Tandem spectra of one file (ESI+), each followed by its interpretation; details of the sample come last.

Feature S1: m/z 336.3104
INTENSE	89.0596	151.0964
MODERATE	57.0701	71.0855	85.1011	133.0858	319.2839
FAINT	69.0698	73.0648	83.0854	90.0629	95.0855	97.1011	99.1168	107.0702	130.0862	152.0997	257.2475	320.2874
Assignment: Tentatively Triethylene Glycol Monododecyl Ether, CCCCCCCCCCCCOCCOCCOCCO or a related isomer (C18H38O4, [M+NH4]+). Likely class: Organooxygen compounds. Eluted at 7.3 min.
Assigned peaks: 57.0701 = C4H9+ | 71.0855 = C5H11+ | 85.1011 = C6H13+ | 107.0702 = C4H11O3+ | 151.0964 = C6H15O4+ | 319.2839 = C18H39O4+ (NH3 lost)
Structure candidates for C18H38O4 [M+NH4]+, most likely first: Triethylene Glycol Monododecyl Ether, CCCCCCCCCCCCOCCOCCOCCO: 52% | 2-[2-[2-(10-methylundecoxy)ethoxy]ethoxy]ethanol, CC(C)CCCCCCCCCOCCOCCOCCO: 6% | 2-[2-[2-(3-methylundecoxy)ethoxy]ethoxy]ethanol, CCCCCCCCC(C)CCOCCOCCOCCO: 5% | 2-[2-[2-(9-methylundecoxy)ethoxy]ethoxy]ethanol, CCC(C)CCCCCCCCOCCOCCOCCO: 4% | 2-[2-[2-(5-methylundecoxy)ethoxy]ethoxy]ethanol, CCCCCCC(C)CCCCOCCOCCOCCO: 3% | something else: 30%

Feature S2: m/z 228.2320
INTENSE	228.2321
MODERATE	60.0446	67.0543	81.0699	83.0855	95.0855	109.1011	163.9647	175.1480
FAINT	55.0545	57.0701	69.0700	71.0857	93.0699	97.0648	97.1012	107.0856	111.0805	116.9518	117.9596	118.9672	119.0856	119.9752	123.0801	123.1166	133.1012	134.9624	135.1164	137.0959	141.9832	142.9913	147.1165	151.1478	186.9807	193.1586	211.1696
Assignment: C14H30NO+; most likely C14H29NO as [M+H]+. No structure assigned. Eluted at 7.3 min.
Assigned peaks: 55.0545 = C4H7+ | 57.0701 = C4H9+ | 60.0446 = C2H6NO+ | 67.0543 = C5H7+ | 69.0700 = C5H9+ | 71.0857 = C5H11+ | 81.0699 = C6H9+ | 83.0855 = C6H11+ | 93.0699 = C7H9+ | 95.0855 = C7H11+ | 97.0648 = C6H9O+ | 97.1012 = C7H13+ | 107.0856 = C8H11+ | 109.1011 = C8H13+ | 111.0805 = C7H11O+ | 123.1166 = C9H15+ | 151.1478 = C11H19+ (C3H11NO lost) | 228.2321 = C14H30NO+ (precursor)
Structure candidates for C14H29NO [M+H]+, most likely first: Tetradecanamide, CCCCCCCCCCCCCC(N)=O: 15% | N-dodecylacetamide, CCCCCCCCCCCCNC(C)=O: 7% | something else: 78%

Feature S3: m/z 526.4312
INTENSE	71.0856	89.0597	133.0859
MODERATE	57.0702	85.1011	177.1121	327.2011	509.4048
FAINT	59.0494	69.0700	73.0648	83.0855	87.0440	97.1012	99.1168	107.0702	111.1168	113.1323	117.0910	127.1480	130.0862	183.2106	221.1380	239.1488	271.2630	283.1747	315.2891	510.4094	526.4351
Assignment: Tentatively CCCCCCCCCCCCCOCCOCCOCCOCCOCCOCCOCCO or a related isomer (C27H56O8, [M+NH4]+). Eluted at 7.4 min.
Assigned peaks: 57.0702 = C4H9+ | 69.0700 = C5H9+ | 71.0856 = C5H11+ | 85.1011 = C6H13+ | 87.0440 = C4H7O2+ | 99.1168 = C7H15+ | 113.1323 = C8H17+ | 117.0910 = C6H13O2+ | 327.2011 = C14H31O8+ | 509.4048 = C27H57O8+ (NH3 lost) | 526.4351 = C27H60NO8+ (precursor)
Structure candidates for C27H56O8 [M+NH4]+, most likely first: CCCCCCCCCCCCCOCCOCCOCCOCCOCCOCCOCCO: 68% | CC(C)CCCCCCCCCCOCCOCCOCCOCCOCCOCCOCCO: 4% | something else: 28%

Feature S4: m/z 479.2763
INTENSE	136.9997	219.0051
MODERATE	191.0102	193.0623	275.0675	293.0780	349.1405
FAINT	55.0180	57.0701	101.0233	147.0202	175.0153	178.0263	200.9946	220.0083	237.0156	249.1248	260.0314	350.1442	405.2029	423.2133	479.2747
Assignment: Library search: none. Formula candidates: C23H44O8P+, score 0.78. If right, neutral C23H43O8P, [M+H]+. Under C23H44O8P+: fragments: 423.2133 C19H36O8P+, 405.2029 C19H34O7P+, 349.1405 C15H26O7P+, 293.0780 C11H18O7P+, 237.0156 C7H10O7P+, 219.0051 C7H8O6P+, 200.9946 C7H6O5P+, 193.0623 C7H14O4P+, 191.0102 C6H8O5P+, 136.9997 C3H6O4P+, 55.0180 C3H3O+. Eluted at 7.4 min.

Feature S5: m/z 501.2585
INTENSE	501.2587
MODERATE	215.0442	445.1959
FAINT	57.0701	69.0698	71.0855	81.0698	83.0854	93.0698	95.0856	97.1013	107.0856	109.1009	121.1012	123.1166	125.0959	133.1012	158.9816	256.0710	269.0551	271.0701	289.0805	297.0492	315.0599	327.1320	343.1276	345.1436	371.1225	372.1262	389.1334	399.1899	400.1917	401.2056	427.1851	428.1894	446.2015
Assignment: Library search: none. Formula candidates: C23H43NaO8P+, score 0.10. Losses from the precursor: C4H8 to 445.1959. By mass alone: 125.0959 C8H13O+, 123.1166 C9H15+, 121.1012 C9H13+, 109.1009 C8H13+, 107.0856 C8H11+, 95.0856 C7H11+, 93.0698 C7H9+, 81.0698 C6H9+, 71.0855 C5H11+, 69.0698 C5H9+, 57.0701 C4H9+. Eluted at 7.4 min.

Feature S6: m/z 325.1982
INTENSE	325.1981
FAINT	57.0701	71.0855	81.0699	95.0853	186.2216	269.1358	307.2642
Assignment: Best ion formula, uncertain: C16H30NaO5+. A better scan would help confirm this. Eluted at 7.4 min.
Assigned peaks: 57.0701 = C4H9+ | 71.0855 = C5H11+ | 81.0699 = C6H9+ | 95.0853 = C7H11+ | 269.1358 = C12H22NaO5+ (C4H8 lost) | 325.1981 = C16H30NaO5+ (precursor)

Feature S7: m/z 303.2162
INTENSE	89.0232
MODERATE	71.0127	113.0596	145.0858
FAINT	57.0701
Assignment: [M+H]+ of C16H30O5; best candidate, uncertain: dibutyl 2-butoxybutanedioate, CCCCOC(=O)CC(OCCCC)C(=O)OCCCC. Eluted at 7.4 min.
Assigned peaks: 57.0701 = C4H9+ | 71.0127 = C3H3O2+ | 89.0232 = C3H5O3+ | 113.0596 = C6H9O2+ | 145.0858 = C7H13O3+
Structure candidates for C16H30O5 [M+H]+, most likely first: dibutyl 2-butoxybutanedioate, CCCCOC(=O)CC(OCCCC)C(=O)OCCCC: 60% | bis(2-methylpropyl) 2-(2-methylpropoxy)butanedioate, CC(C)COC(=O)CC(OCC(C)C)C(=O)OCC(C)C: 9% | something else: 31%

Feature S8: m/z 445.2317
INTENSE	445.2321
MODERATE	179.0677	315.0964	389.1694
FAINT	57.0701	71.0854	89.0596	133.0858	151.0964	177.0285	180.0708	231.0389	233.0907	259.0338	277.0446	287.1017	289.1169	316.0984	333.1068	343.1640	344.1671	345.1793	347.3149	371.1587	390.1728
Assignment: [M+Na]+ of C20H39O7P; best candidate, uncertain: dibutyl 2-dibutoxyphosphorylbutanedioate, CCCCOC(=O)CC(C(=O)OCCCC)P(=O)(OCCCC)OCCCC. Likely class: Organic phosphonic acids and derivatives. Eluted at 7.5 min.
Assigned peaks: 57.0701 = C4H9+ | 71.0854 = C5H11+ | 89.0596 = C4H9O2+ | 133.0858 = C6H13O3+ | 151.0964 = C6H15O4+ | 177.0285 = C4H11NaO4P+ | 179.0677 = C8H12NaO3+ | 231.0389 = C7H13NaO5P+ | 259.0338 = C8H13NaO6P+ | 277.0446 = C8H15NaO7P+ | 287.1017 = C11H21NaO5P+ | 289.1169 = C11H23NaO5P+ | 315.0964 = C12H21NaO6P+ | 333.1068 = C12H23NaO7P+ | 343.1640 = C15H29NaO5P+ | 345.1793 = C15H31NaO5P+ | 371.1587 = C16H29NaO6P+ (C4H10O lost) | 389.1694 = C16H31NaO7P+ (C4H8 lost) | 445.2321 = C20H39NaO7P+ (precursor)
Structure candidates for C20H39O7P [M+Na]+, most likely first: dibutyl 2-dibutoxyphosphorylbutanedioate, CCCCOC(=O)CC(C(=O)OCCCC)P(=O)(OCCCC)OCCCC: 54% | CC(C)COC(=O)CC(C(=O)OCC(C)C)P(=O)(OCC(C)C)OCC(C)C (in silico): 6% | something else: 40%

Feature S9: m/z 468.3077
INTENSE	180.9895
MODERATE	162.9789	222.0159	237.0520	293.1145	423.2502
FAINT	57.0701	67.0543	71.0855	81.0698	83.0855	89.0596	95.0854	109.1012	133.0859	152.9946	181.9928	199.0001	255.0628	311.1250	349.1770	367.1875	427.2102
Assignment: C22H47NO7P+; most likely C22H43O7P as [M+NH4]+. No structure assigned. Eluted at 7.5 min.
Assigned peaks: 57.0701 = C4H9+ | 89.0596 = C4H9O2+ | 109.1012 = C8H13+ | 152.9946 = C3H6O5P+ | 162.9789 = C4H4O5P+ | 180.9895 = C4H6O6P+ | 199.0001 = C4H8O7P+ | 237.0520 = C8H14O6P+ | 311.1250 = C12H24O7P+ | 367.1875 = C16H32O7P+ | 423.2502 = C20H40O7P+ (C2H7N lost)

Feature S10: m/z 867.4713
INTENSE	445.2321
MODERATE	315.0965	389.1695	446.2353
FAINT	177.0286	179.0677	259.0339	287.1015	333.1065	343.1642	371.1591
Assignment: Best ion formula, uncertain: C40H78NaO14P2+. Eluted at 7.5 min.
Assigned peaks: 179.0677 = C8H12NaO3+ | 259.0339 = C8H13NaO6P+ | 315.0965 = C12H21NaO6P+ | 389.1695 = C16H31NaO7P+ | 445.2321 = C20H39NaO7P+

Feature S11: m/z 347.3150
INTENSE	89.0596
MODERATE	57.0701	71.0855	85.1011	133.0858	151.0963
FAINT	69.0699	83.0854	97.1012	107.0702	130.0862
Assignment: Likely 2-[2-(2-tetradecoxyethoxy)ethoxy]ethanol, CCCCCCCCCCCCCCOCCOCCOCCO or a close isomer (C20H42O4, [M+H]+). Likely class: Organooxygen compounds. Eluted at 7.5 min.
Assigned peaks: 57.0701 = C4H9+ | 71.0855 = C5H11+ | 85.1011 = C6H13+ | 107.0702 = C4H11O3+ | 151.0963 = C6H15O4+
Structure candidates for C20H42O4 [M+H]+, most likely first: 2-[2-(2-tetradecoxyethoxy)ethoxy]ethanol, CCCCCCCCCCCCCCOCCOCCOCCO: 71% | something else: 29%

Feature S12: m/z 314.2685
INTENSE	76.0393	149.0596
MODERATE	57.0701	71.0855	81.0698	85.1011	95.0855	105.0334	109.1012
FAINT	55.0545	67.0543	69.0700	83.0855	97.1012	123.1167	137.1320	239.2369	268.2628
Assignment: Likely N-palmitoylglycine, CCCCCCCCCCCCCCCC(=O)NCC(=O)O or a close isomer (C18H35NO3, [M+H]+). Likely class: Carboxylic acids and derivatives. Eluted at 7.5 min.
Assigned peaks: 57.0701 = C4H9+ | 67.0543 = C5H7+ | 69.0700 = C5H9+ | 71.0855 = C5H11+ | 76.0393 = C2H6NO2+ | 81.0698 = C6H9+ | 83.0855 = C6H11+ | 85.1011 = C6H13+ | 95.0855 = C7H11+ | 97.1012 = C7H13+ | 105.0334 = C7H5O+ | 109.1012 = C8H13+ | 123.1167 = C9H15+ | 239.2369 = C16H31O+ (C2H5NO2 lost)
Structure candidates for C18H35NO3 [M+H]+, most likely first: N-palmitoylglycine, CCCCCCCCCCCCCCCC(=O)NCC(=O)O: 88% | something else: 12%

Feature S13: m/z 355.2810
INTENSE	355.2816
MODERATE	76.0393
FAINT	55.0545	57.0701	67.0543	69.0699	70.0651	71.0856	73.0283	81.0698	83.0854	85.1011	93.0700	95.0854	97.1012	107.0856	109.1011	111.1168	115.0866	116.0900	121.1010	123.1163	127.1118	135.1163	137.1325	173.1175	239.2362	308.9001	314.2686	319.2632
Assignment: Best ion formula, uncertain: C19H40NaO4+. A better scan would help confirm this. Eluted at 7.5 min.

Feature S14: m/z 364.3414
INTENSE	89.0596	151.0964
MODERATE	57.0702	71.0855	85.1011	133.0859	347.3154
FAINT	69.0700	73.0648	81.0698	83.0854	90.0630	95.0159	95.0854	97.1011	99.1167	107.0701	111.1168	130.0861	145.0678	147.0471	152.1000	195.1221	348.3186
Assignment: Tentatively 2-[2-(2-tetradecoxyethoxy)ethoxy]ethanol, CCCCCCCCCCCCCCOCCOCCOCCO or a related isomer (C20H42O4, [M+NH4]+). Likely class: Organooxygen compounds. Eluted at 7.5 min.
Assigned peaks: 57.0702 = C4H9+ | 71.0855 = C5H11+ | 85.1011 = C6H13+ | 107.0701 = C4H11O3+ | 151.0964 = C6H15O4+ | 347.3154 = C20H43O4+ (NH3 lost)
Structure candidates for C20H42O4 [M+NH4]+, most likely first: 2-[2-(2-tetradecoxyethoxy)ethoxy]ethanol, CCCCCCCCCCCCCCOCCOCCOCCO: 59% | something else: 41%

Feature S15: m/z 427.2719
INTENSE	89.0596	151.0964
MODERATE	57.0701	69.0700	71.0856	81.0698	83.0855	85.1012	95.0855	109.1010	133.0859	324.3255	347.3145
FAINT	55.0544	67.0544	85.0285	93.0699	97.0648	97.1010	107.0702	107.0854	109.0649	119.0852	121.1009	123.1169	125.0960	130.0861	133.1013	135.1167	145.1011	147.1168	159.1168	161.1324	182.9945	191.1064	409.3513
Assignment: Best ion formula, uncertain: C20H43O7S+. Another ion of the same compound would help confirm this. Eluted at 7.5 min.
Assigned peaks: 55.0544 = C4H7+ | 57.0701 = C4H9+ | 67.0544 = C5H7+ | 69.0700 = C5H9+ | 71.0856 = C5H11+ | 81.0698 = C6H9+ | 83.0855 = C6H11+ | 85.0285 = C4H5O2+ | 85.1012 = C6H13+ | 89.0596 = C4H9O2+ | 93.0699 = C7H9+ | 95.0855 = C7H11+ | 97.0648 = C6H9O+ | 97.1010 = C7H13+ | 107.0702 = C4H11O3+ | 107.0854 = C8H11+ | 109.0649 = C7H9O+ | 109.1010 = C8H13+ | 119.0852 = C9H11+ | 121.1009 = C9H13+ | 123.1169 = C9H15+ | 125.0960 = C8H13O+ | 133.0859 = C6H13O3+ | 133.1013 = C10H13+ | 135.1167 = C10H15+ | 145.1011 = C11H13+ | 147.1168 = C11H15+ | 151.0964 = C6H15O4+ | 159.1168 = C12H15+ | 161.1324 = C12H17+ | 347.3145 = C20H43O4+ (SO3 lost)

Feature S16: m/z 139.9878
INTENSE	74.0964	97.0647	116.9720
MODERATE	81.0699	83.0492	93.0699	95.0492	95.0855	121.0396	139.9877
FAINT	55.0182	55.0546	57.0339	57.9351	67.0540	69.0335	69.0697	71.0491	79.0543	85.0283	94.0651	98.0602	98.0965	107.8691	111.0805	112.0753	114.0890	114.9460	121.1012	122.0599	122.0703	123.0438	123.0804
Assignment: Likely inorganic or metal-containing ion. A better scan would help confirm this. Eluted at 7.5 min.

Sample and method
Source given for the study: built environment
MS platform: Q Exactive
Setting: teaching building
Method: C18 positive ESI Q Exactive Plus
Material: metal surface swab
Surface location: door_handle_labOrOffice
Extract: 50% ethanol
Data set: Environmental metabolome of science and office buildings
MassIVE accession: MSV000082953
